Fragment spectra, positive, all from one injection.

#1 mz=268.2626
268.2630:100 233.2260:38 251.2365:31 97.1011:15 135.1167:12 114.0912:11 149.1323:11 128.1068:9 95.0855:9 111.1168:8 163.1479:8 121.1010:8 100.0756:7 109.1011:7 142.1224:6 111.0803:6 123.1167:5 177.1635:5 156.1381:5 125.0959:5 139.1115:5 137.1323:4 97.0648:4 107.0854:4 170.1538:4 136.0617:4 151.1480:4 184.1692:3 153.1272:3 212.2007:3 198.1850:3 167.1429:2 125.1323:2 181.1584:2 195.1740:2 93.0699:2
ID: A weak lead: FA 17:1 amide, C17H33NO, [M+H]+. Retention 21.8 min.
Peak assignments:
m/z 268.2630 C17H34NO+ (precursor)
m/z 251.2365 C17H31O+ (loss of NH3)
m/z 233.2260 C17H29+ (loss of H2O + NH3)
m/z 212.2007 C13H26NO+ (loss of C4H8)
m/z 198.1850 C12H24NO+ (loss of C5H10)
m/z 195.1740 C13H23O+ (loss of C4H11N)
m/z 184.1692 C11H22NO+ (loss of C6H12)
m/z 181.1584 C12H21O+ (loss of C5H13N)
m/z 170.1538 C10H20NO+ (loss of C7H14)
m/z 167.1429 C11H19O+ (loss of C6H15N)
m/z 156.1381 C9H18NO+ (loss of C8H16)
m/z 153.1272 C10H17O+ (loss of C7H17N)
m/z 151.1480 C11H19+ (loss of C6H15NO)
m/z 142.1224 C8H16NO+ (loss of C9H18)
m/z 139.1115 C9H15O+ (loss of C8H19N)
m/z 137.1323 C10H17+ (loss of C7H17NO)
m/z 135.1167 C10H15+ (loss of C7H19NO)
m/z 128.1068 C7H14NO+ (loss of C10H20)
m/z 125.1323 C9H17+ (loss of C8H17NO)
m/z 125.0959 C8H13O+ (loss of C9H21N)
m/z 123.1167 C9H15+ (loss of C8H19NO)
m/z 121.1010 C9H13+ (loss of C8H21NO)
m/z 114.0912 C6H12NO+ (loss of C11H22)
m/z 111.1168 C8H15+ (loss of C9H19NO)
m/z 111.0803 C7H11O+ (loss of C10H23N)
m/z 109.1011 C8H13+ (loss of C9H21NO)
m/z 107.0854 C8H11+ (loss of C9H23NO)
m/z 100.0756 C5H10NO+ (loss of C12H24)
m/z 97.1011 C7H13+ (loss of C10H21NO)
m/z 97.0648 C6H9O+ (loss of C11H25N)
m/z 95.0855 C7H11+ (loss of C10H23NO)
m/z 93.0699 C7H9+ (loss of C10H25NO)

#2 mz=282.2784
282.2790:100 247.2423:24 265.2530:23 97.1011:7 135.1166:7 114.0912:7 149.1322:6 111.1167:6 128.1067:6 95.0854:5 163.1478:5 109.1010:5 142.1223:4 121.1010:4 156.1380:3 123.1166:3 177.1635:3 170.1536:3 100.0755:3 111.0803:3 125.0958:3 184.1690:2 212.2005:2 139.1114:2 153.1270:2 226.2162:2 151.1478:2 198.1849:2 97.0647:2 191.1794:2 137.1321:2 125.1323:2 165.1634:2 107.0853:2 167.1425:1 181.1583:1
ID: A weak lead: FA 18:1 amide, C18H35NO, [M+H]+. Retention 22.9 min.
Peak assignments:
m/z 282.2790 C18H36NO+ (precursor)
m/z 265.2530 C18H33O+ (loss of NH3)
m/z 247.2423 C18H31+ (loss of H2O + NH3)
m/z 226.2162 C14H28NO+ (loss of C4H8)
m/z 212.2005 C13H26NO+ (loss of C5H10)
m/z 198.1849 C12H24NO+ (loss of C6H12)
m/z 184.1690 C11H22NO+ (loss of C7H14)
m/z 181.1583 C12H21O+ (loss of C6H15N)
m/z 170.1536 C10H20NO+ (loss of C8H16)
m/z 167.1425 C11H19O+ (loss of C7H17N)
m/z 165.1634 C12H21+ (loss of C6H15NO)
m/z 156.1380 C9H18NO+ (loss of C9H18)
m/z 153.1270 C10H17O+ (loss of C8H19N)
m/z 151.1478 C11H19+ (loss of C7H17NO)
m/z 149.1322 C11H17+ (loss of C7H19NO)
m/z 142.1223 C8H16NO+ (loss of C10H20)
m/z 139.1114 C9H15O+ (loss of C9H21N)
m/z 137.1321 C10H17+ (loss of C8H19NO)
m/z 135.1166 C10H15+ (loss of C8H21NO)
m/z 128.1067 C7H14NO+ (loss of C11H22)
m/z 125.1323 C9H17+ (loss of C9H19NO)
m/z 125.0958 C8H13O+ (loss of C10H23N)
m/z 123.1166 C9H15+ (loss of C9H21NO)
m/z 121.1010 C9H13+ (loss of C9H23NO)
m/z 114.0912 C6H12NO+ (loss of C12H24)
m/z 111.1167 C8H15+ (loss of C10H21NO)
m/z 111.0803 C7H11O+ (loss of C11H25N)
m/z 109.1010 C8H13+ (loss of C10H23NO)
m/z 107.0853 C8H11+ (loss of C10H25NO)
m/z 100.0755 C5H10NO+ (loss of C13H26)
m/z 97.1011 C7H13+ (loss of C11H23NO)
m/z 97.0647 C6H9O+ (loss of C12H27N)
m/z 95.0854 C7H11+ (loss of C11H25NO)

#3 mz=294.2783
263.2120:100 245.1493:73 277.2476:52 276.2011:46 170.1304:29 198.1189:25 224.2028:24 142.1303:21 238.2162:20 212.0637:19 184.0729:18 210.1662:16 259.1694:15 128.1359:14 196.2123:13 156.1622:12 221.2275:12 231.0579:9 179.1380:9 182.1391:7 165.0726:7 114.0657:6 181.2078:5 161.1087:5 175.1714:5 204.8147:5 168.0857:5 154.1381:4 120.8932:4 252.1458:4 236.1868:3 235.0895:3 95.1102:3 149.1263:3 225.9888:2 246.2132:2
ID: The ion is C19H36NO+. This scan alone may not settle the call. Much of the strong signal is not assigned to this ion. Retention 22.0 min.

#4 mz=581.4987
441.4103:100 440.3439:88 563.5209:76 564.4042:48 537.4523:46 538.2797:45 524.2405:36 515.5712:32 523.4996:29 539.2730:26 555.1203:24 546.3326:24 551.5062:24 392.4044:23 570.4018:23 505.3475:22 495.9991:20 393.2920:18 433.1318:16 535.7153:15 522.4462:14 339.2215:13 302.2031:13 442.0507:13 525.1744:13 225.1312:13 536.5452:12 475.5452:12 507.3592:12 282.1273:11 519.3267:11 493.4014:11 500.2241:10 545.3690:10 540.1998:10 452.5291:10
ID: Tentative composition C36H66N2NaO2+. This ion alone may not settle the call. Retention 21.9 min.

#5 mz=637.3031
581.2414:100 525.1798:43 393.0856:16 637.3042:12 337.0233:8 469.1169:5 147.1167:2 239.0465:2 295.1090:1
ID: Losses from the precursor: C4H8 to 581.2414. Candidate ion formulas, none certain: C27H50NaO15+ (100% of fragment height). Retention 22.1 min.

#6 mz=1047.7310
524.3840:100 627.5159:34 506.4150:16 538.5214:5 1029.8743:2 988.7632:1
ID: The ion is C52H109N2O14P2+. This scan alone may not settle the call. Much of the strong signal is not assigned to this ion. Retention 23.1 min.

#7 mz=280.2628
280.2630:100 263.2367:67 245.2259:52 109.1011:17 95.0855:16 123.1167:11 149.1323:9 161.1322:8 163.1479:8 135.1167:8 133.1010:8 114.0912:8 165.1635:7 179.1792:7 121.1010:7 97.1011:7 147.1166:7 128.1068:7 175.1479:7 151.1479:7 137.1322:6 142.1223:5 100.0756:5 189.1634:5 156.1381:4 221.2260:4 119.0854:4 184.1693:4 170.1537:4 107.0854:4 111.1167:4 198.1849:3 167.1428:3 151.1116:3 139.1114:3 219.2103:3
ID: Probably FA 18:2 amide, C18H33NO, as [M+H]+. Retention 22.7 min.
Peak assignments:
m/z 280.2630 C18H34NO+ (precursor)
m/z 263.2367 C18H31O+ (loss of NH3)
m/z 245.2259 C18H29+ (loss of H2O + NH3)
m/z 221.2260 C16H29+ (loss of C2H5NO)
m/z 219.2103 C16H27+ (loss of C2H7NO)
m/z 198.1849 C12H24NO+ (loss of C6H10)
m/z 184.1693 C11H22NO+ (loss of C7H12)
m/z 179.1792 C13H23+ (loss of C5H11NO)
m/z 170.1537 C10H20NO+ (loss of C8H14)
m/z 167.1428 C11H19O+ (loss of C7H15N)
m/z 165.1635 C12H21+ (loss of C6H13NO)
m/z 163.1479 C12H19+ (loss of C6H15NO)
m/z 156.1381 C9H18NO+ (loss of C9H16)
m/z 151.1479 C11H19+ (loss of C7H15NO)
m/z 151.1116 C10H15O+ (loss of C8H19N)
m/z 149.1323 C11H17+ (loss of C7H17NO)
m/z 147.1166 C11H15+ (loss of C7H19NO)
m/z 142.1223 C8H16NO+ (loss of C10H18)
m/z 139.1114 C9H15O+ (loss of C9H19N)
m/z 137.1322 C10H17+ (loss of C8H17NO)
m/z 135.1167 C10H15+ (loss of C8H19NO)
m/z 133.1010 C10H13+ (loss of C8H21NO)
m/z 128.1068 C7H14NO+ (loss of C11H20)
m/z 123.1167 C9H15+ (loss of C9H19NO)
m/z 121.1010 C9H13+ (loss of C9H21NO)
m/z 119.0854 C9H11+ (loss of C9H23NO)
m/z 114.0912 C6H12NO+ (loss of C12H22)
m/z 111.1167 C8H15+ (loss of C10H19NO)
m/z 109.1011 C8H13+ (loss of C10H21NO)
m/z 107.0854 C8H11+ (loss of C10H23NO)
m/z 100.0756 C5H10NO+ (loss of C13H24)
m/z 97.1011 C7H13+ (loss of C11H21NO)
m/z 95.0855 C7H11+ (loss of C11H23NO)

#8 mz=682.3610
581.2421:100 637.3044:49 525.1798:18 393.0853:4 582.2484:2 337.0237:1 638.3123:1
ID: Losses from the precursor: C2H7N to 637.3044. Candidate ion formulas, none certain: C31H56NO15+ (100% of fragment height). Assuming C31H56NO15+: assigned ions: 637.3044 C29H49O15+, 581.2421 C25H41O15+, 525.1798 C21H33O15+. Retention 22.1 min.

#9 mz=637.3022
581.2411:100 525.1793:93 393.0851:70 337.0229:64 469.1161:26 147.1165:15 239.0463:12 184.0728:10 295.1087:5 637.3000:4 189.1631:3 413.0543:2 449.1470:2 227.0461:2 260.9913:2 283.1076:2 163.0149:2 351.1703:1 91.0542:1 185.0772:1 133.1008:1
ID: Tentative composition C33H51O8P2+. Retention 23.1 min.
Peak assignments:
m/z 637.3000 C33H51O8P2+ (precursor)
m/z 581.2411 C29H43O8P2+ (loss of C4H8)
m/z 525.1793 C25H35O8P2+ (loss of C8H16)
m/z 469.1161 C21H27O8P2+ (loss of C12H24)
m/z 393.0851 C15H23O8P2+
m/z 337.0229 C11H15O8P2+
m/z 295.1087 C15H20O4P+
m/z 239.0463 C11H12O4P+
m/z 184.0728 C9H12O4+•
m/z 147.1165 C11H15+
Possible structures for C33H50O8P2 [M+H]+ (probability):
28% CC(C)(C)c1ccc(OP2(=O)OCC3(CO2)COP(=O)(Oc2ccc(C(C)(C)C)cc2C(C)(C)C)OC3)c(C(C)(C)C)c1
72% something else

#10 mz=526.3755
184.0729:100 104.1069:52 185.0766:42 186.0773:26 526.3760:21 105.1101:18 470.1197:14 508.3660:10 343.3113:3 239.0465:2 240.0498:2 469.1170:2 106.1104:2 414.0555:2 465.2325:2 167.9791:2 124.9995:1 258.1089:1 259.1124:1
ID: The ion is C26H55NO7P+. What was isolated is the M+2 isotope of that ion. Retention 22.9 min.

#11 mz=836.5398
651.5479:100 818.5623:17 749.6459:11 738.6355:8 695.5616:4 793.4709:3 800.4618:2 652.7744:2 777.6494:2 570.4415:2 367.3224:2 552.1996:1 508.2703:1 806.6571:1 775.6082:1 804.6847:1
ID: Tentative composition C46H79NO10P+. Retention 23.2 min.
Peak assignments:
m/z 651.5479 C40H76O4P+ (loss of C6H3NO6)

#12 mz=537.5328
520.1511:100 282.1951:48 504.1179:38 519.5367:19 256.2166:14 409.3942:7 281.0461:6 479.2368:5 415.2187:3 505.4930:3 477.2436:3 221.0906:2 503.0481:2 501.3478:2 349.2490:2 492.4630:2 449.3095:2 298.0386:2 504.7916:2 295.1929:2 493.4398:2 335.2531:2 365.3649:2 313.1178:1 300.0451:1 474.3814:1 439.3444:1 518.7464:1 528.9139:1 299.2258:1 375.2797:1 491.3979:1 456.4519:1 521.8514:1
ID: Tentative composition C34H69N2O2+. This scan alone may not settle the call. Much of the strong signal is not assigned to this ion. Retention 23.3 min.

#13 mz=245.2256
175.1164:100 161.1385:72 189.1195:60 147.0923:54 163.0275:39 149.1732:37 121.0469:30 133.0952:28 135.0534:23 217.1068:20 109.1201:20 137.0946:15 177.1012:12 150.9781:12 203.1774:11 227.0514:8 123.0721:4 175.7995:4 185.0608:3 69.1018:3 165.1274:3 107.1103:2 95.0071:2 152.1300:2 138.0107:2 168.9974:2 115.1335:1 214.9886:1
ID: The ion is C18H29+. This scan alone may not settle the call. Much of the strong signal is not assigned to this ion. Retention 23.0 min.

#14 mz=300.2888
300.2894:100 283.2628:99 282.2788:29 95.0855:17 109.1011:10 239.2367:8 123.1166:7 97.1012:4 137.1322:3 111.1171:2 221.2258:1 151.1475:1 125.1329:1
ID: [M+H]+ of C18H37NO2; probably Palmitoylethanolamide, CCCCCCCCCCCCCCCC(=O)NCCO or a near isomer. Retention 22.3 min.
Peak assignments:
m/z 300.2894 C18H38NO2+ (precursor)
m/z 283.2628 C18H35O2+ (loss of NH3)
m/z 282.2788 C18H36NO+ (loss of H2O)
m/z 239.2367 C16H31O+ (loss of C2H7NO)
m/z 123.1166 C9H15+ (loss of C9H23NO2)
m/z 109.1011 C8H13+ (loss of C10H25NO2)
m/z 97.1012 C7H13+
m/z 95.0855 C7H11+
Possible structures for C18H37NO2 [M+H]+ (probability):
75% Palmitoylethanolamide, CCCCCCCCCCCCCCCC(=O)NCCO
4% 2-aminoethyl hexadecanoate, CCCCCCCCCCCCCCCC(=O)OCCN
21% something else

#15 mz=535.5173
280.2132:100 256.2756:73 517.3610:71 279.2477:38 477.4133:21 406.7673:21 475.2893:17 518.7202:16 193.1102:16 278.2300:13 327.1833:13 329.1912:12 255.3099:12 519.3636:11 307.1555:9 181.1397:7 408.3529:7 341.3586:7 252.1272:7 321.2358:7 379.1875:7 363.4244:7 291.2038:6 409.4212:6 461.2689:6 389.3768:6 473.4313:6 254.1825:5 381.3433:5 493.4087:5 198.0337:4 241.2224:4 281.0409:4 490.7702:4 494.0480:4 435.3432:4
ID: Tentative composition C34H67N2O2+. This scan alone may not settle the call. Retention 23.2 min.

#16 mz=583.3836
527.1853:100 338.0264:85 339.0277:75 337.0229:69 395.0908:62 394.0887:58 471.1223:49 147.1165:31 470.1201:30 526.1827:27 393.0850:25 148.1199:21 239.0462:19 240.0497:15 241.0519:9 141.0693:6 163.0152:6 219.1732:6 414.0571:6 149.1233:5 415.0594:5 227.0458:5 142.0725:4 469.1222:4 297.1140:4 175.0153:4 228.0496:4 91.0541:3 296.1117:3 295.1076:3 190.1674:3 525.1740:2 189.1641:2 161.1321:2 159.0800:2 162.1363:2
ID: Fragments with one fitting formula: 147.1165 C11H15+, 141.0693 C11H9+. Retention 22.1 min.

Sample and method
Organism: Mus musculus
MS platform: LTQ Orbitrap Velos
Strain: C57BL/6J
Time: 2 days
Treatment: wild-type West Nile virus
Method: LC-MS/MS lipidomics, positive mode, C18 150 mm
Extract: MPLEx chloroform/methanol, lipid phase
Material: brain cortex
Project: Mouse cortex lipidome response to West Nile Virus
